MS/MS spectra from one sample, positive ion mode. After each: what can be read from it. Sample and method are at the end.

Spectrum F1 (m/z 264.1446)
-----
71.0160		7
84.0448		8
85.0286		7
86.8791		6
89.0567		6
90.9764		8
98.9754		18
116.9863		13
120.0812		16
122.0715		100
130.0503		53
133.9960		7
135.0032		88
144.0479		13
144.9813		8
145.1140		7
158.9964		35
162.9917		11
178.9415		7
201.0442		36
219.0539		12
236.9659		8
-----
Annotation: Tentative composition C11H22NO6+. The call may need more than this one scan. Some main peaks are unassigned, so the spectrum may be mixed. It comes off at 100 s.

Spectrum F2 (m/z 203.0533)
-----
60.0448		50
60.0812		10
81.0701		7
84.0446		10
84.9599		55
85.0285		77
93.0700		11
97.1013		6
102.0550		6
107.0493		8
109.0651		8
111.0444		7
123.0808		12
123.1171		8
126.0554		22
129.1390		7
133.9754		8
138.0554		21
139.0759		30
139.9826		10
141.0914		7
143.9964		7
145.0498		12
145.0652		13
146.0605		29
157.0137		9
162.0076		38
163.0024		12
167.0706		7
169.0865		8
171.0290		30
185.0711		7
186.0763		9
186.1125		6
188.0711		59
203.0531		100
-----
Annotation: Small ions: 171.0290 C7H7O5+, 157.0137 C6H5O5+, 138.0554 C7H8NO2+, 126.0554 C6H8NO2+, 85.0285 C4H5O2+, 84.0446 C4H6NO+, 60.0448 C2H6NO+. No formula scored well. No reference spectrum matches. It comes off at 101 s.

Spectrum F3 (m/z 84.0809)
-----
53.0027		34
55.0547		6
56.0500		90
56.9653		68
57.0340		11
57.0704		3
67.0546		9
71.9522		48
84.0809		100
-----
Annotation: Composition C5H10N+; not identified further. It comes off at 102 s.

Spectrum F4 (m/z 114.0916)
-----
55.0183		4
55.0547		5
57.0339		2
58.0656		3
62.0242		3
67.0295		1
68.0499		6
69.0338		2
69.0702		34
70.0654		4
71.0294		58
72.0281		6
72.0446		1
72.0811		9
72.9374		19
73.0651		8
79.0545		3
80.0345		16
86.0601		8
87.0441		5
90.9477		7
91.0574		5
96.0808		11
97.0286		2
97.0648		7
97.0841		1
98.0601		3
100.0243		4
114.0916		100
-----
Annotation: C6H12NO+; most likely C6H11NO as [M+H]+. No structure assigned. It comes off at 102 s.

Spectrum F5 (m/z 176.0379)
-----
56.0500		3
88.0216		71 [C3H6NS+ (loss of C3H4O3)]
89.0249		3
102.0551		14 [C4H8NO2+ (loss of C2H2OS)]
125.0029		2
130.0326		6 [C5H8NOS+ (loss of CH2O2)]
134.0275		100 [C4H8NO2S+ (loss of C2H2O)]
135.0308		5
176.0380		3 [precursor]
-----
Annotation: Tentative composition C6H10NO3S+. (p = 0.74). It comes off at 103 s.

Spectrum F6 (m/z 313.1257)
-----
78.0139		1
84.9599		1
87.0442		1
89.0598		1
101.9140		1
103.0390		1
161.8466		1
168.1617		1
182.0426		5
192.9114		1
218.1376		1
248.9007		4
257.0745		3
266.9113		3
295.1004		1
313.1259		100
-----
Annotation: Small ions: 103.0390 C4H7O3+, 89.0598 C4H9O2+, 87.0442 C4H7O2+. No formula scored well. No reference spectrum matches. It comes off at 103 s.

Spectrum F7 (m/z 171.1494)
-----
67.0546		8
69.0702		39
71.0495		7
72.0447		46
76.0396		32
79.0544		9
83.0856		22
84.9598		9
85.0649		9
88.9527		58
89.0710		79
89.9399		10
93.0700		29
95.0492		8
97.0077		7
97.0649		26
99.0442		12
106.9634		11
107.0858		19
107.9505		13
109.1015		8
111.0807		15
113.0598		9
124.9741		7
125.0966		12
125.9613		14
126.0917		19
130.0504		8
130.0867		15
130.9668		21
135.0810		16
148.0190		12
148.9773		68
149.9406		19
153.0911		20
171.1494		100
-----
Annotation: Composition C9H19N2O+; not identified further. It comes off at 104 s.

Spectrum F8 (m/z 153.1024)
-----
55.0183		7 [C3H3O+ (loss of C5H10N2)]
58.0656		4 [C3H8N+ (loss of C5H5NO)]
71.9522		12
72.0811		100 [C4H10N+ (loss of C4H3NO)]
72.9374		12
73.0844		5
79.0545		5 [C6H7+ (loss of C2H6N2O)]
81.0338		6 [C5H5O+ (loss of C3H8N2)]
89.0020		4
90.9478		4
93.0700		11 [C7H9+ (loss of CH4N2O)]
95.0492		8 [C6H7O+ (loss of C2H6N2)]
95.0855		3
98.0073		3
102.0221		4
107.0857		10
108.0445		2
109.0651		4
111.0808		7 [C7H11O+ (loss of CH2N2)]
111.9686		5
113.9640		29
125.0966		2
126.0917		34 [C7H12NO+ (loss of HCN)]
130.0172		6
131.9747		15
135.0808		12
153.1026		7 [precursor]
-----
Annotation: [M+H-H2O]+ of C8H14N2O2; best candidate, uncertain: Levetiracetam, CCC(C(N)=O)N1CCCC1=O. (p = 0.52). It comes off at 105 s.
Chance of each structure for C8H14N2O2 [M+H-H2O]+: Levetiracetam, CCC(C(N)=O)N1CCCC1=O (0.52) | not listed (0.48)

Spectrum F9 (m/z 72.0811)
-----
53.0391		2
55.0547		88 [C4H7+ (loss of NH3)]
56.0581		4
57.0578		25
72.0811		100 [precursor]
-----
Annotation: Tentative composition C4H10N+. (p = 0.87). It comes off at 105 s.

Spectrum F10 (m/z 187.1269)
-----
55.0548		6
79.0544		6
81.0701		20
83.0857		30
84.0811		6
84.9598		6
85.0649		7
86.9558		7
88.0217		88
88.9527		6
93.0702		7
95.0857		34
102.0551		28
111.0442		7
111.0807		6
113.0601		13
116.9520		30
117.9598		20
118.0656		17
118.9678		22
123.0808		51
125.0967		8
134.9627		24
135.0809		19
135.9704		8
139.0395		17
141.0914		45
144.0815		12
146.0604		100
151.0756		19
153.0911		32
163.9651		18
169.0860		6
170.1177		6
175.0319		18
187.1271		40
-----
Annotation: Tentative composition C9H19N2S+. The call may need more than this one scan. Some main peaks are unassigned, so the spectrum may be mixed. It comes off at 106 s.

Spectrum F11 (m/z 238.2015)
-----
54.0590		4
59.0496		100 [C3H7O+ (loss of C8H21NO3)]
59.9959		3
69.0451		6
89.0601		7 [C4H9O2+ (loss of C7H19NO2)]
90.9767		6
117.0912		30 [C6H13O2+ (loss of C5H15NO2)]
140.1568		4
151.0370		7
193.1367		4
193.1444		27 [C9H21O4+ (loss of C2H7N)]
196.9741		5
214.9841		8
220.1334		9
221.1159		5
-----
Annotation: C11H28NO4+; most likely C11H24O4 as [M+NH4]+. No structure assigned. Likely class: Organooxygen compounds. (p = 0.77). It comes off at 106 s.

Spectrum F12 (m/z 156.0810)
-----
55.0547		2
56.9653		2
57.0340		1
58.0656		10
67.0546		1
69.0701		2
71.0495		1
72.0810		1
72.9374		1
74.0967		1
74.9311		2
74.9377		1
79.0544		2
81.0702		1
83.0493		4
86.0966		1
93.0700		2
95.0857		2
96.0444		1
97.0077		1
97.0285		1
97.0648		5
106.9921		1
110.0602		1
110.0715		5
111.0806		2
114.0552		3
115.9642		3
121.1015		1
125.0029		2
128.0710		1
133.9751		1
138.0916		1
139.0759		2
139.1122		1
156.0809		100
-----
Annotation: Mass differences fit C3H9N to 97.0077. No formula scored well. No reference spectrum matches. It comes off at 107 s.

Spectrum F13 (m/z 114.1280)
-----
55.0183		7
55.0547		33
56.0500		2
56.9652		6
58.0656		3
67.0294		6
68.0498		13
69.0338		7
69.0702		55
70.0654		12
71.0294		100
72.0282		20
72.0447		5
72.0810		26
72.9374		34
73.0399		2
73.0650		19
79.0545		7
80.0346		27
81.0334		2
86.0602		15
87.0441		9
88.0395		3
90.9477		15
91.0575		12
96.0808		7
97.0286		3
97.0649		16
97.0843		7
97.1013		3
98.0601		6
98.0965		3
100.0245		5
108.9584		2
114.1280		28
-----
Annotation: C7H16N+; most likely C7H15N as [M+H]+. No structure assigned. It comes off at 107 s.

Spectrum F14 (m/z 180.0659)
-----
56.9653		14
57.0704		5
69.0451		7
70.9421		6
84.9598		5
85.0285		6 [C4H5O2+ (loss of C5H5NO)]
85.0649		5
94.0652		100 [C6H8N+ (loss of C3H2O3)]
95.0491		2
95.0686		7
97.9915		8
105.0336		6 [C7H5O+ benzoyl]
111.9686		11
112.9671		4
113.0962		6
116.0022		5
116.9721		5
120.0447		2
121.1015		2
123.0808		5
127.0393		4
129.9794		6
135.0808		4
136.0762		17 [C8H10NO+ (loss of CO2)]
138.0554		15 [C7H8NO2+ (loss of C2H2O)]
140.0686		9
145.0499		4
157.9738		6
162.0552		14 [C9H8NO2+ (loss of H2O)]
162.0914		4
162.1277		7
180.0659		52 [precursor]
-----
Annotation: [M+H]+ of C9H9NO3, probably 4-Acetamidobenzoic acid, CC(=O)Nc1ccc(C(=O)O)cc1. A better scan would help confirm this. (p = 0.79). It comes off at 108 s.
Chance of each structure for C9H9NO3 [M+H]+: 4-Acetamidobenzoic acid, CC(=O)Nc1ccc(C(=O)O)cc1 (0.79) | not listed (0.21)

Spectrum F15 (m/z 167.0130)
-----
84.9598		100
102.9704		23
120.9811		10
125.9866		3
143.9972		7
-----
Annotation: Likely inorganic or metal-containing ion. (p = 0.80). It comes off at 109 s.

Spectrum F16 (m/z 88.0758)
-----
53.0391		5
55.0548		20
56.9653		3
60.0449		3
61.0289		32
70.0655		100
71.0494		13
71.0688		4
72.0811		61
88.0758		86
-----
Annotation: C4H10NO+; most likely C4H9NO as [M+H]+. No structure assigned. It comes off at 109 s.

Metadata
Source: Mus musculus
Mass spectrometer: Q Exactive
Study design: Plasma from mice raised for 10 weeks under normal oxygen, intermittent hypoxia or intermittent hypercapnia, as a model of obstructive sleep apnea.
Material: blood plasma
Time: 10 weeks
Study: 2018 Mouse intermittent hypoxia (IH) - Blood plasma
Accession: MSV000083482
